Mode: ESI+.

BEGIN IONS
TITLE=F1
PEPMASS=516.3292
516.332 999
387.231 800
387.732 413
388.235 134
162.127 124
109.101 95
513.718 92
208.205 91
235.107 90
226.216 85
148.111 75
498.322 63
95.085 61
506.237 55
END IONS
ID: Low-mass fragments fit 162.127 C11H16N+, 148.111 C10H14N+, 109.101 C8H13+, 95.085 C7H11+. Formula: undetermined. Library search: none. Elutes at 6.8 min.

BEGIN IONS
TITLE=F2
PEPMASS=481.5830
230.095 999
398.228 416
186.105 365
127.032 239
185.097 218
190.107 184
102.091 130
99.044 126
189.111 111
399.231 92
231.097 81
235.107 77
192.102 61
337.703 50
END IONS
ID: Low-mass fragments fit 102.091 C5H12NO+, 99.044 C5H7O2+. Formula: undetermined. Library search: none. Elutes at 6.8 min.

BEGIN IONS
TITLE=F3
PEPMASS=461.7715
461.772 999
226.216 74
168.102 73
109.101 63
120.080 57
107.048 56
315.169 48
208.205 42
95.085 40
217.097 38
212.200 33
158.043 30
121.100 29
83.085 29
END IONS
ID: Low-mass fragments fit 168.102 C9H14NO2+, 120.080 C8H10N+, 109.101 C8H13+, 107.048 C7H7O+, 95.085 C7H11+, 83.085 C6H11+. Commonly read as 120.080 (phenylalanine immonium), though other structures fit. Formula: undetermined. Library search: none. Elutes at 6.8 min.

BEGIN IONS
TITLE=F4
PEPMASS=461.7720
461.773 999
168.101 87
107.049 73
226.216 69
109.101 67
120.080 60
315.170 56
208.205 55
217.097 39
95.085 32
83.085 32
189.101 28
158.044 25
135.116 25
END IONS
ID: Low-mass fragments fit 158.044 C6H8NO4+, 135.116 C10H15+, 120.080 C8H10N+, 109.101 C8H13+, 107.049 C7H7O+, 95.085 C7H11+, 83.085 C6H11+. Commonly read as 120.080 (phenylalanine immonium), though other structures fit. Formula: undetermined. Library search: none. Elutes at 6.9 min.

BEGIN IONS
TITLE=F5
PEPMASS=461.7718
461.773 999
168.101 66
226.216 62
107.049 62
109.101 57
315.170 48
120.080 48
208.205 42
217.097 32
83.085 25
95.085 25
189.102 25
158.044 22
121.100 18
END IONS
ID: Low-mass fragments fit 158.044 C6H8NO4+, 121.100 C9H13+, 120.080 C8H10N+, 109.101 C8H13+, 107.049 C7H7O+, 95.085 C7H11+, 83.085 C6H11+. Commonly read as 120.080 (phenylalanine immonium), though other structures fit. Formula: undetermined. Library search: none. Elutes at 7.0 min.

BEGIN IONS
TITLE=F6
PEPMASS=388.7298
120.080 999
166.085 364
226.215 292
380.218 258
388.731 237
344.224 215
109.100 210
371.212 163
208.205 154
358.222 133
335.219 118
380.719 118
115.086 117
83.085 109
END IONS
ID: Low-mass fragments fit 120.080 C8H10N+, 115.086 C5H11N2O+, 109.100 C8H13+, 83.085 C6H11+. Commonly read as 120.080 (phenylalanine immonium), though other structures fit. Formula: undetermined. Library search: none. Elutes at 7.0 min.

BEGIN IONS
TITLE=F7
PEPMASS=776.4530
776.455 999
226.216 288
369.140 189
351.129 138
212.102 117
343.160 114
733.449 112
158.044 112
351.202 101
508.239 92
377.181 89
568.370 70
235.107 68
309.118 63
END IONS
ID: Formula: undetermined. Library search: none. Elutes at 7.0 min.

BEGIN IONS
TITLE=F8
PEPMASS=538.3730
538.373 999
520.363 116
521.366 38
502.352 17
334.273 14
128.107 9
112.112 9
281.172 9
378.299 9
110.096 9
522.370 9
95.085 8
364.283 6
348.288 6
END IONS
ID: Best ion formula, uncertain: C30H52NO7+. Estimated probability 0.69. Elutes at 7.0 min.
Annotated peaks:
95.085: C7H11+
110.096: C7H12N+
112.112: C7H14N+
128.107: C7H14NO+
334.273: C21H36NO2+
348.288: C22H38NO2+ (loss of C8H14O5)
364.283: C22H38NO3+ (loss of C8H14O4)
378.299: C23H40NO3+ (loss of C7H12O4)
502.352: C30H48NO5+ (loss of 2 H2O)
520.363: C30H50NO6+ (loss of H2O)
538.373: C30H52NO7+ precursor

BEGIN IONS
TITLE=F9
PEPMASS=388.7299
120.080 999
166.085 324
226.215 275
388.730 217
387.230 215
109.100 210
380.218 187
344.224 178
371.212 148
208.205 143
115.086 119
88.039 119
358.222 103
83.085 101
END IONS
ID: Low-mass fragments fit 120.080 C8H10N+, 115.086 C5H11N2O+, 109.100 C8H13+, 88.039 C3H6NO2+, 83.085 C6H11+. Commonly read as 120.080 (phenylalanine immonium), though other structures fit. Formula: undetermined. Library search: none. Elutes at 7.0 min.

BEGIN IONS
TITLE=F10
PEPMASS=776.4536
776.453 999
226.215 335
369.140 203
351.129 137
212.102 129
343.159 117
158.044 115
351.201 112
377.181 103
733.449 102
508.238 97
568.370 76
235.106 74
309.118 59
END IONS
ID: Losses from the precursor: HNCO to 733.449. Formula: undetermined. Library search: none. Elutes at 7.0 min.

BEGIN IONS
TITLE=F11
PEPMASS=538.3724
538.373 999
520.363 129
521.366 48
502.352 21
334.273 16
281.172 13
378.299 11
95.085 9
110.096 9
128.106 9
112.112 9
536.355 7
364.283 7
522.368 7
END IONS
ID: Best ion formula, uncertain: C30H52NO7+. Estimated probability 0.69. Elutes at 7.1 min.
Annotated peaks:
95.085: C7H11+
110.096: C7H12N+
112.112: C7H14N+
128.106: C7H14NO+
334.273: C21H36NO2+
364.283: C22H38NO3+ (loss of C8H14O4)
378.299: C23H40NO3+ (loss of C7H12O4)
502.352: C30H48NO5+ (loss of 2 H2O)
520.363: C30H50NO6+ (loss of H2O)
538.373: C30H52NO7+ precursor

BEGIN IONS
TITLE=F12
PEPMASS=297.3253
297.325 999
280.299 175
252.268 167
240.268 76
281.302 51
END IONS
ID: C19H41N2+; most likely C19H40N2 as [M+H]+. No structure assigned. Estimated probability 0.90. Elutes at 7.1 min.
Structure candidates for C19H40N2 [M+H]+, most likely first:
N'-[(Z)-hexadec-9-enyl]propane-1,3-diamine, CCCCCCC=CCCCCCCCCNCCCN (20%)
1,5-diazacyclohenicosane, C1CCCCCCCCNCCCNCCCCCCC1 (7%)
NCCCN1CCCCCCCCCCCCCCCC1 (in silico) (3%)
none of these (70%)
Annotated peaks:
240.268: C16H34N+ (loss of C3H7N)
252.268: C17H34N+ (loss of C2H7N)
280.299: C19H38N+ (loss of NH3)
297.325: C19H41N2+ precursor

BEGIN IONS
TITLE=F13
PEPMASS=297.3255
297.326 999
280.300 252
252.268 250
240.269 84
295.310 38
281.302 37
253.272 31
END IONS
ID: C19H41N2+; most likely C19H40N2 as [M+H]+. No structure assigned. Estimated probability 0.90. Elutes at 7.1 min.
Structure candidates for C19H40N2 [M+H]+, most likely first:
N'-[(Z)-hexadec-9-enyl]propane-1,3-diamine, CCCCCCC=CCCCCCCCCNCCCN (20%)
1,5-diazacyclohenicosane, C1CCCCCCCCNCCCNCCCCCCC1 (7%)
NCCCN1CCCCCCCCCCCCCCCC1 (in silico) (3%)
none of these (70%)
Annotated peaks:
252.268: C17H34N+ (loss of C2H7N)
280.300: C19H38N+ (loss of NH3)
297.326: C19H41N2+ precursor

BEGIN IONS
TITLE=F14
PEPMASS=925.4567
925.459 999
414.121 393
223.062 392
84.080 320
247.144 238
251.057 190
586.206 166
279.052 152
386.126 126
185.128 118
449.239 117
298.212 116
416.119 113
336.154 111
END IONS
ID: Low-mass fragments fit 84.080 C5H10N+. Commonly read as 84.080 (lysine or pipecolate immonium), though other structures fit. Formula: undetermined. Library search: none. Elutes at 7.1 min.

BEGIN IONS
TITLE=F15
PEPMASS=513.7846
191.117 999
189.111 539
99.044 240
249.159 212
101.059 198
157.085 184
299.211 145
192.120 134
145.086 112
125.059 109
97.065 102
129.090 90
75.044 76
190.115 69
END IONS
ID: Low-mass fragments fit 157.085 C8H13O3+, 145.086 C7H13O3+, 129.090 C7H13O2+, 125.059 C7H9O2+, 101.059 C5H9O2+, 99.044 C5H7O2+, 97.065 C6H9O+, 75.044 C3H7O2+. Formula: undetermined. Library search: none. Elutes at 7.2 min.

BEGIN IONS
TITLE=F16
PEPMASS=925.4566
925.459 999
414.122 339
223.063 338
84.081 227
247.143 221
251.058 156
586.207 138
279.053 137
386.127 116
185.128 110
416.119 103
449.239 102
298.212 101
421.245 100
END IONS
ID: Low-mass fragments fit 84.081 C5H10N+. Commonly read as 84.081 (lysine or pipecolate immonium), though other structures fit. Formula: undetermined. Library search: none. Elutes at 7.2 min.

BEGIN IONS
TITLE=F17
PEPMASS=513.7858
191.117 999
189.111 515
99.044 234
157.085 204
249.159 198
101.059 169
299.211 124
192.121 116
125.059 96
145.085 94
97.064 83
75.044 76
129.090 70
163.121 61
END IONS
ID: Low-mass fragments fit 157.085 C8H13O3+, 145.085 C7H13O3+, 129.090 C7H13O2+, 101.059 C5H9O2+, 99.044 C5H7O2+, 97.064 C6H9O+, 75.044 C3H7O2+. Formula: undetermined. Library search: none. Elutes at 7.2 min.

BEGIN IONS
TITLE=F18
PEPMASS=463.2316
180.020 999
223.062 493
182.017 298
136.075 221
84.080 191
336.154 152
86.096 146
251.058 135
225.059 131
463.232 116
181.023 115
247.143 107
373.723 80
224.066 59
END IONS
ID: Low-mass fragments fit 136.075 C8H10NO+, 86.096 C5H12N+, 84.080 C5H10N+. Commonly read as 136.075 (tyrosine immonium), 84.080 (lysine or pipecolate immonium), though other structures fit. Formula: undetermined. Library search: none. Elutes at 7.2 min.

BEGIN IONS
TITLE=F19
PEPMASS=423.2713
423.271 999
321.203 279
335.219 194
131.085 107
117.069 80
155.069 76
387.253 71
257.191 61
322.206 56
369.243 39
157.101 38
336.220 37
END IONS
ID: Best ion formula, uncertain: C22H40NaO6+. Estimated probability 0.67. Elutes at 7.3 min.
Annotated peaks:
117.069: C9H9+
131.085: C10H11+
155.069: C8H11O3+
157.101: C12H13+
321.203: C17H30NaO4+ (loss of C5H10O2)
423.271: C22H40NaO6+ precursor

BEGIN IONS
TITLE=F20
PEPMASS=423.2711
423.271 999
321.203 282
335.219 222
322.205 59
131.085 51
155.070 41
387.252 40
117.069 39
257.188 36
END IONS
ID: Best ion formula, uncertain: C22H40NaO6+. Estimated probability 0.67. Elutes at 7.3 min.
Annotated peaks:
117.069: C9H9+
131.085: C10H11+
155.070: C8H11O3+
321.203: C17H30NaO4+ (loss of C5H10O2)
335.219: C18H32NaO4+ (loss of C4H8O2)
423.271: C22H40NaO6+ precursor

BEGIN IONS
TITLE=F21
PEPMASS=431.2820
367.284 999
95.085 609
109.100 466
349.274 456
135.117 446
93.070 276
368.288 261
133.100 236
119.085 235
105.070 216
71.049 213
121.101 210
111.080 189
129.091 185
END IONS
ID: Low-mass fragments fit 135.117 C10H15+, 133.100 C10H13+, 129.091 C7H13O2+, 121.101 C9H13+, 119.085 C9H11+, 111.080 C7H11O+, 109.100 C8H13+, 105.070 C8H9+, 95.085 C7H11+, 93.070 C7H9+, 71.049 C4H7O+. Ranked ion formulas (unconfirmed): C23H43O5S+, score 0.37. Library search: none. Elutes at 7.5 min.

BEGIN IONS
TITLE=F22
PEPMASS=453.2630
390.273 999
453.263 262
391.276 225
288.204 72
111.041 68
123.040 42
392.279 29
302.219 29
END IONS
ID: Formula: undetermined. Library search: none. Elutes at 7.5 min.

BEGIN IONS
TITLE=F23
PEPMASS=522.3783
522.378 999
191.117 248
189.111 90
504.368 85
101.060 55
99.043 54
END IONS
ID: Best ion formula, uncertain: C30H52NO6+. This scan alone may not settle the call. Estimated probability 0.81. Elutes at 7.5 min.
Structure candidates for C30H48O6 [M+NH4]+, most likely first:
CC12CCC(C(C)(C)O)(OCC34CCC56CC57CCC(O)C(C)(C)C7CCC6C3(C)C(O)C(O)C14)O2 (13%)
CC1C(O)C2OC3(OC2C(C)(C)O)C1C1(C)CCC24CC25CCC(O)C(C)(C)C5CCC4C1(C)C3O (5%)
CC1CC2OC3(CC4(C)C5C(O)C(O)C6C(C)(C)C(O)CCC67CC57CCC4(C)C13)OC2C(C)(C)O (3%)
none of these (79%)
Annotated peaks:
99.043: C5H7O2+
101.060: C5H9O2+
189.111: C9H17O4+
504.368: C30H50NO5+ (loss of H2O)
522.378: C30H52NO6+ precursor

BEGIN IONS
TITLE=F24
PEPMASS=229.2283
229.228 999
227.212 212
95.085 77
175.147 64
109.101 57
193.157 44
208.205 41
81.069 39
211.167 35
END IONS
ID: Formula: undetermined. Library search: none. Elutes at 7.5 min.

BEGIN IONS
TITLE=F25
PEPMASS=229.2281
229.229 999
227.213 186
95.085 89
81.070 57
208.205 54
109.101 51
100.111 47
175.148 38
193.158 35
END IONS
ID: Low-mass fragments fit 100.111 C6H14N+. Formula: undetermined. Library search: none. Elutes at 7.5 min.

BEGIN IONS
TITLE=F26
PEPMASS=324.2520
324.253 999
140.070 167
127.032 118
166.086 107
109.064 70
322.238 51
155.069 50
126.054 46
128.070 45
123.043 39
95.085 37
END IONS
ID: Best ion formula, uncertain: C19H34NO3+. Estimated probability 0.66. Elutes at 7.6 min.
Annotated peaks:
95.085: C7H11+
109.064: C7H9O+
123.043: C7H7O2+
126.054: C6H8NO2+ (loss of C13H26O)
128.070: C6H10NO2+ (loss of C13H24O)
140.070: C7H10NO2+ (loss of C12H24O)
155.069: C8H11O3+ (loss of C11H23N)
166.086: C9H12NO2+ (loss of C10H22O)
324.253: C19H34NO3+ precursor

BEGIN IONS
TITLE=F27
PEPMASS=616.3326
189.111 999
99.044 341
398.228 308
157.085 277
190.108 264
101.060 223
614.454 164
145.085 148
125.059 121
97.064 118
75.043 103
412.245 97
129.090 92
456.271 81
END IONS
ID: Low-mass fragments fit 157.085 C8H13O3+, 145.085 C7H13O3+, 129.090 C7H13O2+, 125.059 C7H9O2+, 101.060 C5H9O2+, 99.044 C5H7O2+, 97.064 C6H9O+, 75.043 C3H7O2+. Formula: undetermined. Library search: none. Elutes at 7.6 min.

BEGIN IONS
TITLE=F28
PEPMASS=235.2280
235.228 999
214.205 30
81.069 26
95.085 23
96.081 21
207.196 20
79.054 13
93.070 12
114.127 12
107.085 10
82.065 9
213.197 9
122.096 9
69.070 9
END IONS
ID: Losses from the precursor: C2H4 to 207.196. Formula: undetermined. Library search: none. Elutes at 7.6 min.

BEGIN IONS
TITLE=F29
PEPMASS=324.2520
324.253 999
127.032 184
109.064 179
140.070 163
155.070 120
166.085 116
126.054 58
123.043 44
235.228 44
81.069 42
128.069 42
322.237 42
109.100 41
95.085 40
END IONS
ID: Best ion formula, uncertain: C19H34NO3+. Estimated probability 0.66. Elutes at 7.7 min.
Annotated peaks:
81.069: C6H9+
95.085: C7H11+
109.064: C7H9O+
109.100: C8H13+
123.043: C7H7O2+
126.054: C6H8NO2+ (loss of C13H26O)
128.069: C6H10NO2+ (loss of C13H24O)
140.070: C7H10NO2+ (loss of C12H24O)
155.070: C8H11O3+ (loss of C11H23N)
166.085: C9H12NO2+ (loss of C10H22O)
324.253: C19H34NO3+ precursor

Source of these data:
Species: Discodermia (sponge)
Extract: dichloromethane-methanol (1:1)
Setting: Solomon Islands
Material: frozen sponge tissue
Method: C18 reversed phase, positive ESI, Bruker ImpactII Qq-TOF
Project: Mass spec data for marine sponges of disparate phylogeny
Tags: Marine sponge, Natural products
Accession: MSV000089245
